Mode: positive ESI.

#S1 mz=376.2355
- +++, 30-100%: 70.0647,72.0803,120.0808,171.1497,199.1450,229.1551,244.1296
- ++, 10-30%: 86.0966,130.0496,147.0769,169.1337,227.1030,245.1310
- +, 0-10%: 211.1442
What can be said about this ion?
Small ions: 171.1497 C9H19N2O+, 169.1337 C9H17N2O+, 130.0496 C5H8NO3+, 120.0808 C8H10N+, 86.0966 C5H12N+, 72.0803 C4H10N+, 70.0647 C4H8N+. Often a marker: 120.0808 (phenylalanine immonium), 86.0966 (leucine or isoleucine immonium), 70.0647 (proline immonium); isomers are possible. No confident formula. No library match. RT = 264 s

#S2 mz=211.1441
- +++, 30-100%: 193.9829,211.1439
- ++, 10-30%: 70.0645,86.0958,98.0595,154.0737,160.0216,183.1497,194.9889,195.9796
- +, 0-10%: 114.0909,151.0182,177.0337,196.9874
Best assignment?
Composition C11H19N2O2+; not identified further. RT = 671 s

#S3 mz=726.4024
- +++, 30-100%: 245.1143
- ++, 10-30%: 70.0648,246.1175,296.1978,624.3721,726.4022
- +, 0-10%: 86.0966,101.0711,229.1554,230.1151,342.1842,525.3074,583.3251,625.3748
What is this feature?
Small ions: 86.0966 C5H12N+, 70.0648 C4H8N+. No confident formula. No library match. RT = 377 s

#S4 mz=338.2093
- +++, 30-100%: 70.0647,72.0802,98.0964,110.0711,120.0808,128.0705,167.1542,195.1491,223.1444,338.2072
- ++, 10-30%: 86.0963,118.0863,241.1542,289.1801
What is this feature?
Tentative composition C17H28N3O4+. (p = 0.77). RT = 208 s.
Peak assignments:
  m/z 70.0647 C4H8N+
  m/z 72.0802 C4H10N+
  m/z 86.0963 C5H12N+
  m/z 98.0964 C6H12N+
  m/z 110.0711 C5H8N3+
  m/z 118.0863 C5H12NO2+
  m/z 120.0808 C8H10N+
  m/z 128.0705 C6H10NO2+
  m/z 167.1542 C10H19N2+
  m/z 195.1491 C11H19N2O+
  m/z 223.1444 C12H19N2O2+
  m/z 241.1542 C12H21N2O3+
  m/z 338.2072 C17H28N3O4+ (precursor)

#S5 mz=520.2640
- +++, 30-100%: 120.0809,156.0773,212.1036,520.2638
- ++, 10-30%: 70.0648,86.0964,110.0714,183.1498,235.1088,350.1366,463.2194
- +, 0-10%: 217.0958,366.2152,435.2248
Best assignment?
Small ions: 120.0809 C8H10N+, 86.0964 C5H12N+, 70.0648 C4H8N+. Often a marker: 120.0809 (phenylalanine immonium), 86.0964 (leucine or isoleucine immonium), 70.0648 (proline immonium); isomers are possible. No confident formula. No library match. RT = 249 s

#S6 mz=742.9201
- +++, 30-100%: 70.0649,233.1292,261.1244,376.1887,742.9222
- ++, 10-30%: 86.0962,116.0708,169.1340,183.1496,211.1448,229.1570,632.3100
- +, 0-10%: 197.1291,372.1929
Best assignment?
Small ions: 169.1340 C9H17N2O+, 116.0708 C5H10NO2+, 86.0962 C5H12N+, 70.0649 C4H8N+. Often a marker: 70.0649 (proline immonium); isomers are possible. No confident formula. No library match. RT = 385 s

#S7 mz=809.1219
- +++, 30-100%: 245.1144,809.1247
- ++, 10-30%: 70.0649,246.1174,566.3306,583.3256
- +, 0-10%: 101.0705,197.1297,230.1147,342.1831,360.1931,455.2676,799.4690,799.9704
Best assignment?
Small ions: 101.0705 C4H9N2O+, 70.0649 C4H8N+. No confident formula. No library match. RT = 421 s

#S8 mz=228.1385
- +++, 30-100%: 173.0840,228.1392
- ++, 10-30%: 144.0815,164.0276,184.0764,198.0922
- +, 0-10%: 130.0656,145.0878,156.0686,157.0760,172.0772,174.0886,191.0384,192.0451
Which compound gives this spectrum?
Candidate ion formulas, none certain: C15H18NO+, score 0.90. If right, neutral C15H17NO, [M+H]+. If C15H18NO+: assigned ions: 198.0922 C13H12NO+, 184.0764 C12H10NO+, 144.0815 C10H10N+, 130.0656 C9H8N+. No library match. RT = 401 s

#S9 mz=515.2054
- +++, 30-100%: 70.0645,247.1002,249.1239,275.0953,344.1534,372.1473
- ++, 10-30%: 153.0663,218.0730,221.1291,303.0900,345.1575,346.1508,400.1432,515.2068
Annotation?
Small ions: 70.0645 C4H8N+. Often a marker: 70.0645 (proline immonium); isomers are possible. Candidate ion formulas, none certain: C23H35N2O9S+, score 0.15. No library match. RT = 589 s

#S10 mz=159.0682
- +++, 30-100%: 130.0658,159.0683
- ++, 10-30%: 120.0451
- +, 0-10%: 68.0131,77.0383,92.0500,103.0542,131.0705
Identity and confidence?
Small ions: 130.0658 C9H8N+, 103.0542 C8H7+, 92.0500 C6H6N+. Often a marker: 130.0658 (indole methylene); isomers are possible. No confident formula. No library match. RT = 470 s

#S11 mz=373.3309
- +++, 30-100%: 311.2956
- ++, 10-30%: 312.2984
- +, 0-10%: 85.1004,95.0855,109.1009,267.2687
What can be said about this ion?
Likely 2-(2-hydroxyethoxy)ethyl octadecanoate, CCCCCCCCCCCCCCCCCC(=O)OCCOCCO or a close isomer (C22H44O4, [M+H]+). Class: Fatty Acyls. (p = 0.77). RT = 1018 s.
Peak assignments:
  m/z 85.1004 C6H13+
  m/z 95.0855 C7H11+
  m/z 109.1009 C8H13+
  m/z 267.2687 C18H35O+
  m/z 311.2956 C20H39O2+
Chance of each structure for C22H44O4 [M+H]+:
  2-(2-hydroxyethoxy)ethyl octadecanoate, CCCCCCCCCCCCCCCCCC(=O)OCCOCCO 0.77
  2-(2-hydroxyethoxy)ethyl 16-methylheptadecanoate, CC(C)CCCCCCCCCCCCCCC(=O)OCCOCCO 0.03
  not listed 0.20

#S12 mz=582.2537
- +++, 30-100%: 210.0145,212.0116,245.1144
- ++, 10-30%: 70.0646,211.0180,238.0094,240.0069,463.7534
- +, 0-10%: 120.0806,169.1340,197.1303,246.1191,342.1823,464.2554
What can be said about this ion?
Small ions: 169.1340 C9H17N2O+, 70.0646 C4H8N+. No confident formula. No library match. RT = 513 s

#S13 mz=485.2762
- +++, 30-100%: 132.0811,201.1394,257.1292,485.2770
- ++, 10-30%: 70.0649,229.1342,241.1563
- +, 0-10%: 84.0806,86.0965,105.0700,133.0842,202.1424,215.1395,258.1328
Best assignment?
C26H37N4O5+; most likely C26H36N4O5 as [M+H]+. No structure assigned. Class: Carboxylic acids and derivatives. (p = 0.86). RT = 309 s.
Peak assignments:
  m/z 70.0649 C4H8N+
  m/z 84.0806 C5H10N+
  m/z 86.0965 C5H12N+
  m/z 105.0700 C8H9+
  m/z 132.0811 C9H10N+
  m/z 201.1394 C13H17N2+
  m/z 215.1395 C10H19N2O3+
  m/z 229.1342 C14H17N2O+
  m/z 241.1563 C15H19N3+•
  m/z 257.1292 C15H17N2O2+
  m/z 485.2770 C26H37N4O5+ (precursor)

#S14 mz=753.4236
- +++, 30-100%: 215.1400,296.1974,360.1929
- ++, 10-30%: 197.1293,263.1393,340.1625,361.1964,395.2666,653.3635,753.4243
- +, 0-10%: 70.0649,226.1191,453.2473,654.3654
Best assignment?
Small ions: 70.0649 C4H8N+. No confident formula. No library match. RT = 325 s

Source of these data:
Organism: Burkholderia
MS platform: impact
Preparation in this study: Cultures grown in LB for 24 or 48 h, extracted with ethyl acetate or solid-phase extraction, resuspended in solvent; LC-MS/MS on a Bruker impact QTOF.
Sample metadata: extract: solid-phase extraction; medium: LB; strain: Burkholderia ambifaria H14274; time: 48 h
Title: Burkholderia trimethoprim LB
MassIVE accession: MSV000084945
